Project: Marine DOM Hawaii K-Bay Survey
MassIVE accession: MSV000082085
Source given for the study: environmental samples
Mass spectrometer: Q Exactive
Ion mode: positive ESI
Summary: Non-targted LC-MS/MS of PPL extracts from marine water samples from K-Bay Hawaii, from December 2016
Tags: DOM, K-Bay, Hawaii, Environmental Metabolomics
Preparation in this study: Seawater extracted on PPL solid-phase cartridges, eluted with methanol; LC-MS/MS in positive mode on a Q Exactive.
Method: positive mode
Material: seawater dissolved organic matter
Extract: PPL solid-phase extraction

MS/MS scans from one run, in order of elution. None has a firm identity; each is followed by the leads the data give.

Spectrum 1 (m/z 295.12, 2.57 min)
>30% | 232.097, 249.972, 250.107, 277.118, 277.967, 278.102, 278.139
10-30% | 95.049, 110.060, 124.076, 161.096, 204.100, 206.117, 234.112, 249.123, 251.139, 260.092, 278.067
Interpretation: Reads as calcium adduct ion (CaC12H21N3O3+).

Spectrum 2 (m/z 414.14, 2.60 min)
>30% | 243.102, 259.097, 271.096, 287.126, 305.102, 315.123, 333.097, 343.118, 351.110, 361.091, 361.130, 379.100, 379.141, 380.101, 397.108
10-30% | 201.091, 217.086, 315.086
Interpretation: No formula scored well. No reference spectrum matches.

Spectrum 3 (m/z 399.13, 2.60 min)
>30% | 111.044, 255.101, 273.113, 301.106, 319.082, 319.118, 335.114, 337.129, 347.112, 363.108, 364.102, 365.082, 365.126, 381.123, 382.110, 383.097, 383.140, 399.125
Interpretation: Reads as metal adduct ion.

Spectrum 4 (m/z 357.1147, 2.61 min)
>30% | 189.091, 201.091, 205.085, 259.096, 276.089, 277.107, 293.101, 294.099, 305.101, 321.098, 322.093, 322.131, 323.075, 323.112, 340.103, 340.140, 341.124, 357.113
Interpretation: Reads as calcium adduct ion (CaC13H23N3O6+).

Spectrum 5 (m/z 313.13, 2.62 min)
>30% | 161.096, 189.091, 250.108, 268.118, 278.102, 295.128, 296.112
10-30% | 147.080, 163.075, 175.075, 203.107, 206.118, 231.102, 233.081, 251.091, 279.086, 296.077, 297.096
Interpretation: Reads as calcium adduct ion (CaC12H23N3O4+).

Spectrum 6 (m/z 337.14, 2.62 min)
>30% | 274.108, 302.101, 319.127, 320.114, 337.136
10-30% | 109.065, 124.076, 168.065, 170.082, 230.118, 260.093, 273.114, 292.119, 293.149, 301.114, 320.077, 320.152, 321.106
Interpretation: Low-mass fragments fit 170.082 C8H12NO3+, 124.076 C7H10NO+, 109.065 C7H9O+. No formula scored well. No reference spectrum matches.

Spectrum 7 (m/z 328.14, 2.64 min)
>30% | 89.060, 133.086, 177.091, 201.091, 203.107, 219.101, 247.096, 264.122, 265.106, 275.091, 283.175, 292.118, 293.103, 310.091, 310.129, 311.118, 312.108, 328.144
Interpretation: Low-mass fragments fit 133.086 C6H13O3+, 89.060 C4H9O2+. No formula scored well. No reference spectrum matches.

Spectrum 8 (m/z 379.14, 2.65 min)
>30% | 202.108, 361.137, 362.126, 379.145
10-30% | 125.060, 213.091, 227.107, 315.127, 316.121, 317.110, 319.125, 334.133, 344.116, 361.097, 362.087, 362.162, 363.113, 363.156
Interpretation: Low-mass fragments fit 125.060 C7H9O2+. No formula scored well. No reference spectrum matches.

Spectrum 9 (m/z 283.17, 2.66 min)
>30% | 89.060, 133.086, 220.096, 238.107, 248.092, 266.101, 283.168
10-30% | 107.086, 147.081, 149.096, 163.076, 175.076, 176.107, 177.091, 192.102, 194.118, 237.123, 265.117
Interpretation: Low-mass fragments fit 133.086 C6H13O3+, 107.086 C8H11+, 89.060 C4H9O2+. No formula scored well. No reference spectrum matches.

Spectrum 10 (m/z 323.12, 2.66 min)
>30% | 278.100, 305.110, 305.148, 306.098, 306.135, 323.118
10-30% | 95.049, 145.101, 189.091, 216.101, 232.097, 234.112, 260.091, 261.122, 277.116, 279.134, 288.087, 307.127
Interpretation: Low-mass fragments fit 145.101 C11H13+, 95.049 C6H7O+. No formula scored well. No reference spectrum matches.

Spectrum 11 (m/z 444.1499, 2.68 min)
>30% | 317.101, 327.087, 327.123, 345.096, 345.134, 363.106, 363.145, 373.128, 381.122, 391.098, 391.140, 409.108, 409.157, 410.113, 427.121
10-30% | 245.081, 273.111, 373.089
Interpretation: No formula scored well. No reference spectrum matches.

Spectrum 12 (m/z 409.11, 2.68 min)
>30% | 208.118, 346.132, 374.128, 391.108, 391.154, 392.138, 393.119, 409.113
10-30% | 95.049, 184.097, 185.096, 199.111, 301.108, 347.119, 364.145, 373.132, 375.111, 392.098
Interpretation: Low-mass fragments fit 95.049 C6H7O+. No formula scored well. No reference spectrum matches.

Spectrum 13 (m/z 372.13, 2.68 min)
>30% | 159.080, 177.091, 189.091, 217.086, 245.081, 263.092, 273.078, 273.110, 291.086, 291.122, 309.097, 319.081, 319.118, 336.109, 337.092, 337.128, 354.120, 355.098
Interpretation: No formula scored well. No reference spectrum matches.

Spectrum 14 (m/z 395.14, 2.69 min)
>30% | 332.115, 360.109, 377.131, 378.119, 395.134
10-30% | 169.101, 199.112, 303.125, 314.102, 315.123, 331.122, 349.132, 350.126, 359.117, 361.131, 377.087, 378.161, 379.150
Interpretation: Reads as calcium adduct ion (CaC13H29N3O6S+).

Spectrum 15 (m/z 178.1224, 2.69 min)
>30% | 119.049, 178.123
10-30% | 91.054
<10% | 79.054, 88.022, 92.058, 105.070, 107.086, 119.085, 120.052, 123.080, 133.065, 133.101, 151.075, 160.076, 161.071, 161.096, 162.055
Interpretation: Low-mass fragments fit 133.101 C10H13+, 105.070 C8H9+, 91.054 C7H7+. No formula scored well. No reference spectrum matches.

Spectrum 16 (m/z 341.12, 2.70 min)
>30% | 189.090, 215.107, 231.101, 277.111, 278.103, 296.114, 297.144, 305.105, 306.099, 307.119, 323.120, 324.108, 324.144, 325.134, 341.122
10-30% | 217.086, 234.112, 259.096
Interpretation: No formula scored well. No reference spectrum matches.

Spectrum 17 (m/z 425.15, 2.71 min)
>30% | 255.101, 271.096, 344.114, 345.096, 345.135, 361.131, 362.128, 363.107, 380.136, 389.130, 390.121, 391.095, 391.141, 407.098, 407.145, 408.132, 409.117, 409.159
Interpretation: No formula scored well. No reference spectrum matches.

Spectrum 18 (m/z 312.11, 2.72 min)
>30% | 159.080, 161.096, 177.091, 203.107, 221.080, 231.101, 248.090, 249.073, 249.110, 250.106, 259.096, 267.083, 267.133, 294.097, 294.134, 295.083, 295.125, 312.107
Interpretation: No formula scored well. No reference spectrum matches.

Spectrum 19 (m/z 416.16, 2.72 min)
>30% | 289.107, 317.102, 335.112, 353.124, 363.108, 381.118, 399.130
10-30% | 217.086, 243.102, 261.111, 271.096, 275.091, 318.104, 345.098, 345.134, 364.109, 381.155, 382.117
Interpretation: No formula scored well. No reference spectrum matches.

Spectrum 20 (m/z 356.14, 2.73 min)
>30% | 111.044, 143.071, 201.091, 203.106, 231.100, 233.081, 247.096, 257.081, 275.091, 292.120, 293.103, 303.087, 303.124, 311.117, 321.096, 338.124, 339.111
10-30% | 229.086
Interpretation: Low-mass fragments fit 143.071 C7H11O3+. No formula scored well. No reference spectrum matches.

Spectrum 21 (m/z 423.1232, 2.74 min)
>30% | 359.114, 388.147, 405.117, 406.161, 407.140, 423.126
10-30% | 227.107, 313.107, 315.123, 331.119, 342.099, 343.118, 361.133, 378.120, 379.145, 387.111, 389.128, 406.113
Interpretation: No formula scored well. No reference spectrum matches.

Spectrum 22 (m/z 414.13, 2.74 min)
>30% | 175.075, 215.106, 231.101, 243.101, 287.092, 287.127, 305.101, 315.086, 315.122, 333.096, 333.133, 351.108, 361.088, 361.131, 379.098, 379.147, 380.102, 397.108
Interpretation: No formula scored well. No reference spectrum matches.

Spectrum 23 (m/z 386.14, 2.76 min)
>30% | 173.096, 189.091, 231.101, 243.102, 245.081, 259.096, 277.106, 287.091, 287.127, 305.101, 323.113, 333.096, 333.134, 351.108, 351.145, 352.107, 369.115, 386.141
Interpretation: Reads as calcium adduct ion (CaC17H29NO4Cl+).

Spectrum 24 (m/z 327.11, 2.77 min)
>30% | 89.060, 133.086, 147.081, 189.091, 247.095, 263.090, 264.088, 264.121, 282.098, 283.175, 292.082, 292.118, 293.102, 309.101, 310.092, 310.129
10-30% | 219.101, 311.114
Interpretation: Low-mass fragments fit 133.086 C6H13O3+, 89.060 C4H9O2+. No formula scored well. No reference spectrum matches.

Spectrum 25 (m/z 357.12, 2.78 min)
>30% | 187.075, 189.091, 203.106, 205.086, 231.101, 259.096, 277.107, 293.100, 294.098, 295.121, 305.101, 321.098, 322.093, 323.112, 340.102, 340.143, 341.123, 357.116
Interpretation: Reads as calcium adduct ion (CaC13H23N3O6+).
